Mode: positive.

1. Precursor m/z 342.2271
m/z=268.1899; y=273; label=C15H26NO3+ (loss of C3H6O2)
m/z=249.1843; y=495; label=C16H25O2+ (loss of C2H7NO3)
m/z=228.1227; y=257; label=C11H18NO4+
m/z=200.1277; y=293; label=C10H18NO3+
m/z=193.1584; y=287; label=C13H21O+
m/z=189.1118; y=999; label=C9H17O4+
m/z=182.1173; y=446; label=C10H16NO2+
m/z=175.1479; y=275; label=C13H19+
m/z=125.0959; y=541; label=C8H13O+
m/z=123.0802; y=255; label=C8H11O+
m/z=97.1010; y=372; label=C7H13+
m/z=95.0854; y=639; label=C7H11+
m/z=85.0284; y=250; label=C4H5O2+
m/z=76.0394; y=502; label=C2H6NO2+
Call: A weak lead: FA 16:2;O2 amide of glycine, C18H31NO5, [M+H]+. Observed at 279 s.

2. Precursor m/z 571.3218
m/z=335.2562; y=73
m/z=317.2469; y=315; label=C21H33O2+
m/z=300.2396; y=111
m/z=299.2360; y=999; label=C21H31O+
m/z=281.2258; y=235; label=C21H29+
m/z=271.2412; y=76; label=C20H31+
m/z=257.2259; y=62; label=C19H29+
m/z=161.1320; y=41; label=C12H17+
m/z=147.1168; y=36
m/z=141.0179; y=48; label=C6H5O4+
m/z=135.1167; y=44; label=C10H15+
m/z=111.0803; y=97; label=C7H11O+
m/z=81.0699; y=41; label=C6H9+
m/z=61.0400; y=190
Call: Ion formula probably C28H47N2O10+. This ion alone may not settle the call. Observed at 282 s.

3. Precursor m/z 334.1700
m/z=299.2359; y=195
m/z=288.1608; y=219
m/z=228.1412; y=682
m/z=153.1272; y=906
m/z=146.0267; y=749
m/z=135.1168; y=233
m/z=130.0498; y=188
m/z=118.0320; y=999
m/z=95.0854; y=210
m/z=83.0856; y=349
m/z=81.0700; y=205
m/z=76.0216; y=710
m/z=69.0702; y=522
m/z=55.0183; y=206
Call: By mass alone: 153.1272 C10H17O+, 135.1168 C10H15+, 130.0498 C5H8NO3+, 95.0854 C7H11+, 83.0856 C6H11+, 81.0700 C6H9+, 69.0702 C5H9+, 55.0183 C3H3O+. Observed at 281 s.

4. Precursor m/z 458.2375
m/z=247.1690; y=900; label=C16H23O2+
m/z=229.1585; y=440; label=C16H21O+
m/z=187.1478; y=737; label=C14H19+
m/z=149.1323; y=358; label=C11H17+
m/z=145.1007; y=395; label=C11H13+
m/z=137.1324; y=327; label=C10H17+
m/z=135.1168; y=999; label=C10H15+
m/z=133.1009; y=350; label=C10H13+
m/z=107.0854; y=412; label=C8H11+
m/z=95.0855; y=921; label=C7H11+
m/z=93.0699; y=699; label=C7H9+
m/z=87.0439; y=333; label=C4H7O2+
m/z=81.0699; y=701; label=C6H9+
m/z=79.0543; y=338; label=C6H7+
Call: Ion formula probably C22H36NO9+. Observed at 278 s.

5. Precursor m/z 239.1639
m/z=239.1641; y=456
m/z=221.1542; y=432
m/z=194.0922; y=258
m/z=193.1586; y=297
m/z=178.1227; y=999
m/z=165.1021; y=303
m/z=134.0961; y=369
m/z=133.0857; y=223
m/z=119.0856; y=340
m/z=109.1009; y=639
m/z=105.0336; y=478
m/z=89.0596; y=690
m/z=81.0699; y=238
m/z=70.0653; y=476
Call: Neutral losses: H2O to 221.1542, CH2O2 to 193.1586. By mass alone: 165.1021 C9H13N2O+, 133.0857 C6H13O3+, 119.0856 C9H11+, 109.1009 C8H13+, 89.0596 C4H9O2+, 81.0699 C6H9+. Observed at 282 s.

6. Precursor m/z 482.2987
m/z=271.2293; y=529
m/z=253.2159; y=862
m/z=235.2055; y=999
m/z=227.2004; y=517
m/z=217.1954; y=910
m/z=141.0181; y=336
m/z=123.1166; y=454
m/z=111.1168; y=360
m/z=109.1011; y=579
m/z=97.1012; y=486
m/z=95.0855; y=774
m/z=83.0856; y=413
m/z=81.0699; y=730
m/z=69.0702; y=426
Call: By mass alone: 141.0181 C6H5O4+, 123.1166 C9H15+, 111.1168 C8H15+, 109.1011 C8H13+, 97.1012 C7H13+, 95.0855 C7H11+, 83.0856 C6H11+, 81.0699 C6H9+, 69.0702 C5H9+. Observed at 281 s.

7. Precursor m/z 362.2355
m/z=362.2353; y=547; label=C18H36NO4S+ precursor
m/z=255.1588; y=140; label=C14H23O4+
m/z=197.1352; y=98; label=C12H21S+
m/z=153.1269; y=108; label=C10H17O+
m/z=138.0215; y=149; label=C3H8NO3S+
m/z=135.1167; y=123; label=C10H15+
m/z=130.0864; y=159; label=C6H12NO2+
m/z=120.9952; y=78; label=C3H5O3S+
m/z=107.0853; y=42; label=C8H11+
m/z=95.0854; y=41; label=C7H11+
m/z=88.0392; y=344; label=C3H6NO2+
m/z=85.0284; y=999; label=C4H5O2+
m/z=81.0698; y=74; label=C6H9+
m/z=60.0811; y=84; label=C3H10N+
Call: Ion formula probably C18H36NO4S+. This scan alone may not settle the call. Observed at 276 s.
Ranked candidates for C18H36NO4S [M]+: C[N+](C)(C)CC(CC(=O)O)OC(=O)CCCCCCCCCCS (in silico) 0.06; CSCCCCCCCCCC(=O)OC(CC(=O)O)C[N+](C)(C)C (in silico) 0.06; not listed 0.88

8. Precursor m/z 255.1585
m/z=195.1378; y=999; label=C12H19O2+ (loss of C2H4O2)
m/z=194.9952; y=289
m/z=177.0294; y=831
m/z=173.1324; y=314; label=C13H17+ (loss of CH6O4)
m/z=170.9843; y=360
m/z=159.1167; y=523; label=C12H15+ (loss of C2H8O4)
m/z=159.0189; y=450
m/z=152.9735; y=669
m/z=147.1165; y=471; label=C11H15+
m/z=145.1010; y=238; label=C11H13+
m/z=135.0072; y=251
m/z=116.9969; y=277
m/z=109.1011; y=271; label=C8H13+
m/z=98.9863; y=314
Call: Ion C14H23O4+, likely [M+H]+ of C14H22O4; structure open. Observed at 283 s.

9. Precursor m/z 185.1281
m/z=185.1282; y=164; label=C9H17N2O2+ precursor
m/z=163.0025; y=171
m/z=144.9917; y=43
m/z=143.1177; y=126; label=C7H15N2O+ (loss of C2H2O)
m/z=135.0074; y=128
m/z=126.0912; y=999; label=C7H12NO+ (loss of C2H5NO)
m/z=125.1072; y=258; label=C7H13N2+ (loss of C2H4O2)
m/z=116.9969; y=87
m/z=102.9701; y=74
m/z=100.0755; y=65; label=C5H10NO+ (loss of C4H7NO)
m/z=98.9864; y=51
m/z=98.0598; y=88; label=C5H8NO+ (loss of C4H9NO)
m/z=84.9596; y=290
m/z=83.0855; y=50; label=C6H11+
Call: Ion C9H17N2O2+, likely [M+H]+ of C9H16N2O2; structure open. Observed at 277 s.
Ranked candidates for C9H16N2O2 [M+H]+: N-[3-(2-oxopyrrolidin-1-yl)propyl]acetamide, CC(=O)NCCCN1CCCC1=O 0.46; not listed 0.54

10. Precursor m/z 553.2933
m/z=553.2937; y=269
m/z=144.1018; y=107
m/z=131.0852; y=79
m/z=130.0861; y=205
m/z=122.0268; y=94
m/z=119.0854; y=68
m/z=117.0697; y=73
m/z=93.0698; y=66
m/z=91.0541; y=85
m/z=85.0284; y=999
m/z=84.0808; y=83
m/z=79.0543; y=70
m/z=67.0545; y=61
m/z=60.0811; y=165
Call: Tentative formulas, best first: C28H45N2O7S+ (100% of fragment height). Under C28H45N2O7S+: peaks explained: 144.1018 C7H14NO2+, 131.0852 C10H11+, 130.0861 C6H12NO2+, 122.0268 C3H8NO2S+, 119.0854 C9H11+, 117.0697 C9H9+, 93.0698 C7H9+, 91.0541 C7H7+, 85.0284 C4H5O2+, 84.0808 C5H10N+, 79.0543 C6H7+, 67.0545 C5H7+, 60.0811 C3H10N+. Observed at 281 s.

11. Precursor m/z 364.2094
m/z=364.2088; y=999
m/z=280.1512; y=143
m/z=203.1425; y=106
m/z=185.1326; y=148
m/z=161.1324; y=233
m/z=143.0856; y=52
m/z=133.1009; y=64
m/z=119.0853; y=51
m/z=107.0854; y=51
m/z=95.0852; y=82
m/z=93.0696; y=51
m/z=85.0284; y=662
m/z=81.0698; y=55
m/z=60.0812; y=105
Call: By mass alone: 161.1324 C12H17+, 143.0856 C11H11+, 133.1009 C10H13+, 119.0853 C9H11+, 107.0854 C8H11+, 95.0852 C7H11+, 93.0696 C7H9+, 85.0284 C4H5O2+, 81.0698 C6H9+, 60.0812 C3H10N+. Observed at 280 s.

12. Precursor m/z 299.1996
m/z=299.2006; y=281; label=C20H27O2+ precursor
m/z=229.1222; y=444; label=C15H17O2+ (loss of C5H10)
m/z=217.1223; y=758; label=C14H17O2+ (loss of C6H10)
m/z=203.1064; y=999; label=C13H15O2+ (loss of C7H12)
m/z=161.1325; y=104; label=C12H17+
m/z=148.0603; y=316
m/z=133.0647; y=93; label=C9H9O+
m/z=130.0497; y=470
m/z=119.0855; y=130; label=C9H11+
m/z=102.0548; y=148
m/z=95.0854; y=129; label=C7H11+
m/z=84.0444; y=170
m/z=69.0701; y=196; label=C5H9+
m/z=61.0400; y=221
Call: Ion formula probably C20H27O2+. Observed at 279 s.

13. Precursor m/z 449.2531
m/z=353.2471; y=97; label=C24H33O2+ (loss of CH4O5)
m/z=273.1450; y=186
m/z=255.2104; y=999; label=C19H27+
m/z=199.1477; y=139; label=C15H19+
m/z=173.1319; y=126; label=C13H17+
m/z=161.1325; y=123; label=C12H17+
m/z=159.1170; y=145; label=C12H15+
m/z=147.1167; y=137; label=C11H15+
m/z=145.1011; y=208; label=C11H13+
m/z=135.1164; y=100; label=C10H15+
m/z=121.1014; y=91; label=C9H13+
m/z=109.1012; y=89; label=C8H13+
m/z=107.0854; y=98; label=C8H11+
m/z=81.0698; y=98; label=C6H9+
Call: Tentatively Androsterone glucuronide, CC12CCC3C(CCC4CC(OC5OC(C(=O)O)C(O)C(O)C5O)CCC43C)C1CCC2=O or a related isomer (C25H38O8, [M+H-H2O]+). Observed at 276 s.
Ranked candidates for C25H38O8 [M+H-H2O]+: Androsterone glucuronide, CC12CCC3C(CCC4CC(OC5OC(C(=O)O)C(O)C(O)C5O)CCC43C)C1CCC2=O 0.56; CC12CCC3C(CCC4CC(OC(=O)C(O)C(O)C(O)C(O)C=O)CCC43C)C1CCC2=O 0.05; 5alpha-dihydrotestosterone 17-O-(beta-glucuronate), CC12CCC(=O)CC1CCC1C2CCC2(C)C(OC3OC(C(=O)O)C(O)C(O)C3O)CCC12 0.05; not listed 0.34

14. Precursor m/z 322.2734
m/z=322.2727; y=107; label=C20H36NO2+ precursor
m/z=167.0701; y=164
m/z=135.1163; y=80; label=C10H15+
m/z=123.1167; y=49; label=C9H15+
m/z=121.1005; y=70; label=C9H13+
m/z=119.0854; y=81; label=C9H11+
m/z=109.1010; y=136; label=C8H13+
m/z=107.0856; y=79; label=C8H11+
m/z=105.0698; y=45; label=C8H9+
m/z=95.0853; y=176; label=C7H11+
m/z=93.0698; y=126; label=C7H9+
m/z=81.0699; y=178; label=C6H9+
m/z=67.0546; y=105; label=C5H7+
m/z=62.0604; y=999; label=C2H8NO+
Call: A weak lead: NAE 18:3, C20H35NO2, [M+H]+. Observed at 284 s.

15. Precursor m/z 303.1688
m/z=303.1689; y=877; label=C17H23N2O3+ precursor
m/z=243.1478; y=753
m/z=190.9995; y=203
m/z=169.1223; y=240; label=C10H17O2+
m/z=141.1271; y=157; label=C9H17O+
m/z=135.1167; y=177; label=C10H15+
m/z=133.1008; y=317; label=C10H13+
m/z=132.1016; y=242; label=C6H14NO2+
m/z=109.1010; y=330; label=C8H13+
m/z=107.0853; y=221; label=C8H11+
m/z=86.0964; y=532; label=C5H12N+
m/z=85.0284; y=999; label=C4H5O2+
m/z=81.0699; y=180; label=C6H9+
m/z=61.0400; y=933
Call: Ion C17H23N2O3+, likely [M+H]+ of C17H22N2O3; structure open. This scan alone may not settle the call. Observed at 275 s.
Ranked candidates for C17H22N2O3 [M+H]+: CCC1=C(C)C(=O)NC1=Cc1[nH]c(C)c(CCC(=O)O)c1C 0.24; CCC1=C(CC)C(=Cc2[nH]cc(CCC(=O)O)c2C)NC1=O 0.04; CCC1=C(C)C(=O)NC1=Cc1cc(C)c(CCCC(=O)O)[nH]1 0.04; not listed 0.68

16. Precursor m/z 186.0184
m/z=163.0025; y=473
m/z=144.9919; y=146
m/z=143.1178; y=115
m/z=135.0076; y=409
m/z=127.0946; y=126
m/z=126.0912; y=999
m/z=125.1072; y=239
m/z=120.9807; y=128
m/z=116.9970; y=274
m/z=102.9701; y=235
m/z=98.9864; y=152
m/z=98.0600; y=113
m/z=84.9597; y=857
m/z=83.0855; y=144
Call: Not annotated. Observed at 283 s.

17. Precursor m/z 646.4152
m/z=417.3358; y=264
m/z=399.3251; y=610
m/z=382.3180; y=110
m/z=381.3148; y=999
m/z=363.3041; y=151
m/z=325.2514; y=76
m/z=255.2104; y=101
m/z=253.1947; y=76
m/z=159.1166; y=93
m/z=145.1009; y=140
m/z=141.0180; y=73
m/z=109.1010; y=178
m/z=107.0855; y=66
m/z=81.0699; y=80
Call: Ion C33H60NO11+, likely [M+NH4]+ of C33H56O11; structure open. Observed at 279 s.

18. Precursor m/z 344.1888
m/z=344.1885; y=514; label=C17H30NO4S+ precursor
m/z=240.1949; y=168; label=C14H26NO2+
m/z=163.1479; y=999; label=C12H19+
m/z=161.1327; y=182; label=C12H17+
m/z=123.1167; y=154; label=C9H15+
m/z=121.1010; y=328; label=C9H13+
m/z=107.0854; y=388; label=C8H11+
m/z=95.0854; y=341; label=C7H11+
m/z=93.0698; y=519; label=C7H9+
m/z=88.0392; y=342; label=C3H6NO2+
m/z=81.0699; y=432; label=C6H9+
m/z=79.0543; y=355; label=C6H7+
m/z=69.0701; y=169; label=C5H9+
m/z=67.0545; y=228; label=C5H7+
Call: Ion C17H30NO4S+, likely [M+H]+ of C17H29NO4S; structure open. Observed at 282 s.

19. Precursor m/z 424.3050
m/z=389.2678; y=264; label=C24H37O4+ (loss of H2O + NH3)
m/z=371.2579; y=409; label=C24H35O3+ (loss of 2 H2O + NH3)
m/z=354.2513; y=105
m/z=353.2471; y=999; label=C24H33O2+ (loss of H9NO3)
m/z=335.2360; y=453; label=C24H31O+ (loss of H11NO4)
m/z=317.2261; y=173
m/z=307.2421; y=76; label=C23H31+
m/z=297.1836; y=78
m/z=271.1687; y=219
m/z=253.1584; y=97
m/z=245.1527; y=139
m/z=243.1386; y=72
m/z=235.1475; y=121
m/z=227.1428; y=60; label=C16H19O+
Call: Tentatively 7-Ketodeoxycholic acid, CC(CCC(=O)O)C1CCC2C3C(=O)CC4CC(O)CCC4(C)C3CC(O)C12C (C24H38O5, [M+NH4]+). Observed at 277 s.
Ranked candidates for C24H38O5 [M+NH4]+: 7-Ketodeoxycholic acid, CC(CCC(=O)O)C1CCC2C3C(=O)CC4CC(O)CCC4(C)C3CC(O)C12C 0.67; not listed 0.33

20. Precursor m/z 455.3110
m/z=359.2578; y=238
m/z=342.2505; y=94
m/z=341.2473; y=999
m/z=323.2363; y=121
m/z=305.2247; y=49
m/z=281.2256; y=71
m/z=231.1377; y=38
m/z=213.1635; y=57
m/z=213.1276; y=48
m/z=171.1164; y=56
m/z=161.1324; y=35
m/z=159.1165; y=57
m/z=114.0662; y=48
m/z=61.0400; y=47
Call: Tentative formulas, best first: C24H43N2O6+ (92% of fragment height). Under C24H43N2O6+: assigned ions: 359.2578 C23H35O3+, 341.2473 C23H33O2+, 323.2363 C23H31O+, 281.2256 C21H29+, 213.1635 C16H21+, 213.1276 C15H17O+, 171.1164 C13H15+, 159.1165 C12H15+. Observed at 275 s.

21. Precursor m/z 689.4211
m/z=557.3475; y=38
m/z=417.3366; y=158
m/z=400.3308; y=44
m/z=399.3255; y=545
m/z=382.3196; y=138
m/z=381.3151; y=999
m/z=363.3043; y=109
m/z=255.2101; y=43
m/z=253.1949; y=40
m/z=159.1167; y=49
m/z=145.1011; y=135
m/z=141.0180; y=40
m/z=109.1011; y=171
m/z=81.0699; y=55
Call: By mass alone: 145.1011 C11H13+, 109.1011 C8H13+, 81.0699 C6H9+. Observed at 280 s.

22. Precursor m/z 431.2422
m/z=431.2407; y=168; label=C25H35O6+ precursor
m/z=255.2103; y=999; label=C19H27+
m/z=180.1017; y=165
m/z=161.1323; y=291; label=C12H17+
m/z=159.1167; y=222; label=C12H15+
m/z=147.1168; y=215; label=C11H15+
m/z=145.1011; y=442; label=C11H13+
m/z=135.1167; y=102; label=C10H15+
m/z=133.1012; y=125; label=C10H13+
m/z=121.1010; y=100; label=C9H13+
m/z=109.1009; y=90; label=C8H13+
m/z=107.0853; y=116; label=C8H11+
m/z=95.0853; y=108; label=C7H11+
m/z=81.0700; y=114; label=C6H9+
Call: [M+H-2H2O]+ of C25H38O8; probably Androsterone glucuronide, CC12CCC3C(CCC4CC(OC5OC(C(=O)O)C(O)C(O)C5O)CCC43C)C1CCC2=O or a near isomer. Observed at 276 s.
Ranked candidates for C25H38O8 [M+H-2H2O]+: Androsterone glucuronide, CC12CCC3C(CCC4CC(OC5OC(C(=O)O)C(O)C(O)C5O)CCC43C)C1CCC2=O 0.81; 5alpha-dihydrotestosterone 17-O-(beta-glucuronate), CC12CCC(=O)CC1CCC1C2CCC2(C)C(OC3OC(C(=O)O)C(O)C(O)C3O)CCC12 0.06; not listed 0.13

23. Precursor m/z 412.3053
m/z=412.3073; y=74; label=C23H42NO5+ precursor
m/z=359.2581; y=304; label=C23H35O3+ (loss of 2 H2O + NH3)
m/z=342.2509; y=93
m/z=341.2474; y=999; label=C23H33O2+ (loss of H9NO3)
m/z=323.2366; y=104; label=C23H31O+ (loss of H11NO4)
m/z=281.2257; y=61; label=C21H29+
m/z=231.1379; y=44
m/z=213.1627; y=59; label=C16H21+
m/z=213.1266; y=42; label=C15H17O+
m/z=199.1484; y=45; label=C15H19+
m/z=159.1165; y=68; label=C12H15+
m/z=121.1014; y=42; label=C9H13+
m/z=93.0699; y=45; label=C7H9+
m/z=85.0284; y=75; label=C4H5O2+
Call: Tentatively Norcholic acid, CC(CC(=O)O)C1CCC2C3C(O)CC4CC(O)CCC4(C)C3CC(O)C12C (C23H38O5, [M+NH4]+). Likely class: Steroids and steroid derivatives. Observed at 275 s.
Ranked candidates for C23H38O5 [M+NH4]+: Norcholic acid, CC(CC(=O)O)C1CCC2C3C(O)CC4CC(O)CCC4(C)C3CC(O)C12C 0.53; CC(CCC(=O)O)C1CCC2C1C(O)CC1C2C(O)CC2CC(O)CCC21C 0.08; CC(CCC(=O)O)C1CCC2C3C(O)CC4CC(O)CCC4C3CC(O)C12C 0.05; Noravicholic acid, CC(CC(=O)O)C1C(O)CC2C3C(O)CC4CC(O)CCC4(C)C3CCC21C 0.04; CC(CCC(=O)O)C1C(O)CC2C1CCC1C2C(O)CC2CC(O)CCC21C 0.04; not listed 0.26

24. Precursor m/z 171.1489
m/z=171.1490; y=999; label=C9H19N2O+ precursor
m/z=130.0497; y=298
m/z=126.0911; y=140; label=C7H12NO+ (loss of C2H7N)
m/z=125.0708; y=194
m/z=109.0760; y=140; label=C6H9N2+ (loss of C3H10O)
m/z=100.0755; y=698; label=C5H10NO+ (loss of C4H9N)
m/z=98.0235; y=286
m/z=97.0646; y=188; label=C6H9O+ (loss of C3H10N2)
m/z=95.0126; y=313
m/z=89.0709; y=412; label=C3H9N2O+ (loss of C6H10)
m/z=84.0444; y=327; label=C4H6NO+ (loss of C5H13N)
m/z=83.0854; y=143; label=C6H11+ (loss of C3H8N2O)
m/z=72.0446; y=277; label=C3H6NO+ (loss of C6H13N)
m/z=69.0701; y=194; label=C5H9+
Call: Ion C9H19N2O+, likely [M+H]+ of C9H18N2O; structure open. Observed at 282 s.

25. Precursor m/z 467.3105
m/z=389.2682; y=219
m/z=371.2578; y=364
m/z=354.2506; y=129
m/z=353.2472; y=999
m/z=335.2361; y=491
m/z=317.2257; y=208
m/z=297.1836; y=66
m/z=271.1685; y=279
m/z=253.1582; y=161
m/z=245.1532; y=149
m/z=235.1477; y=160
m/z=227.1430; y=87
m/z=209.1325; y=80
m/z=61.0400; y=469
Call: Tentative formulas, best first: C25H43N2O6+ (90% of fragment height). Under C25H43N2O6+: assigned ions: 389.2682 C24H37O4+, 371.2578 C24H35O3+, 353.2472 C24H33O2+, 335.2361 C24H31O+, 317.2257 C24H29+, 253.1582 C18H21O+, 245.1532 C16H21O2+, 235.1477 C18H19+, 227.1430 C16H19O+, 209.1325 C16H17+. Observed at 277 s.

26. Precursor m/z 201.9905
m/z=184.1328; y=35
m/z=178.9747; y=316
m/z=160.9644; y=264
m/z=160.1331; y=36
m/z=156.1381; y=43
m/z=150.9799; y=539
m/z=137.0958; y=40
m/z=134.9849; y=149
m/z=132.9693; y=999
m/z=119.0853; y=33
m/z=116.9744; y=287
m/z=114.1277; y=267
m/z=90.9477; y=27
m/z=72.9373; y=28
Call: Likely inorganic or metal-containing ion. Observed at 276 s.

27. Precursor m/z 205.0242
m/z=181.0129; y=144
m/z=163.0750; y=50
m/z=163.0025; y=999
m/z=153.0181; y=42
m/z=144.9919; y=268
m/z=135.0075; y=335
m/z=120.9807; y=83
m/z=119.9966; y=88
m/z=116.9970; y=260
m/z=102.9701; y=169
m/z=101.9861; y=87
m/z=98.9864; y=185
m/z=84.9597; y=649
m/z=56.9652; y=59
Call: Likely calcium adduct ion: CaC3H9N4O4+. Observed at 283 s.

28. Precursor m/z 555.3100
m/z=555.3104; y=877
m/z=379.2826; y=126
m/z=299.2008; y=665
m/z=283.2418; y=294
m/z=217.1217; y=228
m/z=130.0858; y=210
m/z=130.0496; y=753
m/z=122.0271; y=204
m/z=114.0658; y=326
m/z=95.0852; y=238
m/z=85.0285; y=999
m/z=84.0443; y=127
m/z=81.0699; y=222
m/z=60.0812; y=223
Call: By mass alone: 130.0496 C5H8NO3+, 114.0658 C4H8N3O+, 95.0852 C7H11+, 85.0285 C4H5O2+, 84.0443 C4H6NO+, 81.0699 C6H9+, 60.0812 C3H10N+. Observed at 279 s.

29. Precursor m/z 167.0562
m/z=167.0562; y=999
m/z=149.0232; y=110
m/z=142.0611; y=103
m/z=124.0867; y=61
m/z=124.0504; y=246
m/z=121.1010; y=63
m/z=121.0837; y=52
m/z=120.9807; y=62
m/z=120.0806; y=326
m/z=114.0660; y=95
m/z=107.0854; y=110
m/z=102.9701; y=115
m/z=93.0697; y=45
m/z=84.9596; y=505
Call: Ion C6H7N4O2+, likely [M+H]+ of C6H6N4O2; structure open. Observed at 275 s.

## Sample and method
Sample origin: Homo sapiens
Acquired on: Q Exactive
Preparation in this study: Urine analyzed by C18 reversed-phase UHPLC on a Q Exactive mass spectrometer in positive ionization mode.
Material: urine
Method: C18 RP-UHPLC positive mode, Q Exactive
Clinical group: type 1 diabetes
Study: SEED Grants - - Urine
